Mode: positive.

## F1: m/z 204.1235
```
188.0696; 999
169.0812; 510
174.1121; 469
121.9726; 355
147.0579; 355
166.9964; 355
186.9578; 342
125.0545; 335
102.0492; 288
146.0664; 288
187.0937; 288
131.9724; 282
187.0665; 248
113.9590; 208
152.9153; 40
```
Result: Tentative composition C9H18NO4+. This spectrum alone may not be enough to confirm it. Much of the strong signal is not assigned to this ion. It comes off at 1.4 min.

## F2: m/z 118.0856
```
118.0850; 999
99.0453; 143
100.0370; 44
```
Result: The ion is C5H12NO2+. This scan alone may not settle the call. It comes off at 1.5 min.

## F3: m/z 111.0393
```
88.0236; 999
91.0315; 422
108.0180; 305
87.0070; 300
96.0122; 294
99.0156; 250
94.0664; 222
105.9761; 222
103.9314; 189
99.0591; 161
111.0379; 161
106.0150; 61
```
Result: Unassigned. It comes off at 1.7 min.

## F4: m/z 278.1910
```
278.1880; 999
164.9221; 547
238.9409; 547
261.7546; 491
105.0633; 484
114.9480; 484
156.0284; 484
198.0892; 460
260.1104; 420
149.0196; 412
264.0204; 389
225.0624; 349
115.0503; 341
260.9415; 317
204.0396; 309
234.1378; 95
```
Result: Tentative composition C20H24N+. This scan alone may not settle the call. Much of the strong signal is not assigned to this ion. It comes off at 1.7 min.

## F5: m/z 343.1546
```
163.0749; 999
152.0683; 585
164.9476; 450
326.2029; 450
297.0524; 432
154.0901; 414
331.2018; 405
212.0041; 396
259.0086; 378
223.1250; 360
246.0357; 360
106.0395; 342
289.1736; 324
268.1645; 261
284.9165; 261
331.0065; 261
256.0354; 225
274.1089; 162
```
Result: Tentative composition C20H23O5+. This scan alone may not settle the call. Much of the strong signal is not assigned to this ion. It comes off at 1.9 min.

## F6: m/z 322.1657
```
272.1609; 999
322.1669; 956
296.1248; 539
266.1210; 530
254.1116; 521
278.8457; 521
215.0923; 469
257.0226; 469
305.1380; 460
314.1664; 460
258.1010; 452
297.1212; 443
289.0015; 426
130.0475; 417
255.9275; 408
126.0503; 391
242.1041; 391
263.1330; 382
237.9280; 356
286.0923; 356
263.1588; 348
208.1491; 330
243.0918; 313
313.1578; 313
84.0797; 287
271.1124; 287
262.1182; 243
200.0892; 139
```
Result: Mass differences fit NH3 to 305.1380. Small ions: 84.0797 C5H10N+. It comes off at 2.0 min.

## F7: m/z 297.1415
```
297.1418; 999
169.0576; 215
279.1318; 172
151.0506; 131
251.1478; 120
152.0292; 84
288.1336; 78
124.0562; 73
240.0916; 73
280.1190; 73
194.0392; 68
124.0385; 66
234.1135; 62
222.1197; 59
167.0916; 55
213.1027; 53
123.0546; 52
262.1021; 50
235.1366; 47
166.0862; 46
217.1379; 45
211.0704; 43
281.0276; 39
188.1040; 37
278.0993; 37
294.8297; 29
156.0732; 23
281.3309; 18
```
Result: Tentative composition C12H22N2NaO5+. This scan alone may not settle the call. It comes off at 2.1 min.

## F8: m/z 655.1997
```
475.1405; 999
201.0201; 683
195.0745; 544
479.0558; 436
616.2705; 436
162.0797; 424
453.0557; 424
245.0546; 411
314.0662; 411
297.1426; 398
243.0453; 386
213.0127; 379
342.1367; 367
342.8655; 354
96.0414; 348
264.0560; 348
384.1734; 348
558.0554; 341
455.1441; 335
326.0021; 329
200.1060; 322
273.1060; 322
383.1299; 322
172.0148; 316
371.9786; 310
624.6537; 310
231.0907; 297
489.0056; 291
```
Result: Not annotated. It comes off at 2.1 min.

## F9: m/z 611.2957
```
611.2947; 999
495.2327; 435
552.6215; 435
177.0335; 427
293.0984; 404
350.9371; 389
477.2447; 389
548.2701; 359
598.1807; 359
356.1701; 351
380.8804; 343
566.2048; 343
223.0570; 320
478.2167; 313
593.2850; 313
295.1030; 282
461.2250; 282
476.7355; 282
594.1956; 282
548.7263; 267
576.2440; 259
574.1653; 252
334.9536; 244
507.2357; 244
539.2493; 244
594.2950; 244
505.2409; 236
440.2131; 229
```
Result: Mass differences fit H2O to 593.2850. Candidate ion formulas, none certain: C33H43N2O9+ (score 0.12, explains 60%). It comes off at 2.3 min.

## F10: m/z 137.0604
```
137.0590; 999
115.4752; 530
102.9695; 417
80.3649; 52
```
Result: The ion is C8H9O2+. This scan alone may not settle the call. It comes off at 2.3 min.

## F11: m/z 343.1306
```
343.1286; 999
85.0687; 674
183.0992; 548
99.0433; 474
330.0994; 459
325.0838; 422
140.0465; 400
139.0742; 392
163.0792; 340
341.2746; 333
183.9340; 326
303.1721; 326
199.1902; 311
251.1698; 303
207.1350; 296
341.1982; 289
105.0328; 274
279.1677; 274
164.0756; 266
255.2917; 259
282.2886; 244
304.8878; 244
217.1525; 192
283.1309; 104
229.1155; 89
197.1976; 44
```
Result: Tentative composition C13H24N2NaO5S+. This spectrum alone may not be enough to confirm it. It comes off at 2.6 min.

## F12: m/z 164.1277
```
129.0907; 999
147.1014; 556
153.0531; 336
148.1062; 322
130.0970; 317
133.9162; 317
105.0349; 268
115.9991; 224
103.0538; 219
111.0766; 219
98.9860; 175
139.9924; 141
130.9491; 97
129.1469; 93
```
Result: Tentative composition C7H18NO3+. Much of the strong signal is not assigned to this ion. It comes off at 2.6 min.

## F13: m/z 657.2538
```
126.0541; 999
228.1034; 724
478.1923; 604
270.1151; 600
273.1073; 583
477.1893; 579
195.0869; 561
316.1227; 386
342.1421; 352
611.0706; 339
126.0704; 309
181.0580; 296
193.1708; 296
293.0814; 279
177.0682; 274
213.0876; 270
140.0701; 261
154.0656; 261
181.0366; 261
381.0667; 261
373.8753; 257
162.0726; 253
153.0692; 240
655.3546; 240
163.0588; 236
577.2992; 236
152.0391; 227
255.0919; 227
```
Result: Mass differences fit SO3 to 577.2992, C6H12O6 to 477.1893. It comes off at 3.0 min.

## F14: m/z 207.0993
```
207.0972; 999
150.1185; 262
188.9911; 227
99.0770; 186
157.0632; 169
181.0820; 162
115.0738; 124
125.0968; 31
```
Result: The ion is C10H16NaO3+. This ion alone may not settle the call. It comes off at 3.3 min.

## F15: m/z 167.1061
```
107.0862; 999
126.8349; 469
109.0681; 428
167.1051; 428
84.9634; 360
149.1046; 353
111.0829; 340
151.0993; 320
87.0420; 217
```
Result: Tentative composition C10H15O2+. This scan alone may not settle the call. Much of the strong signal is not assigned to this ion. It comes off at 3.3 min.

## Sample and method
Species: Homo sapiens
Acquired on: maXis
Clinical group: healthy
Treatment: personal products resumed
Method: C18 positive ESI, maXis Q-TOF
Time: week 8
Material: skin swab, Armpit
Project: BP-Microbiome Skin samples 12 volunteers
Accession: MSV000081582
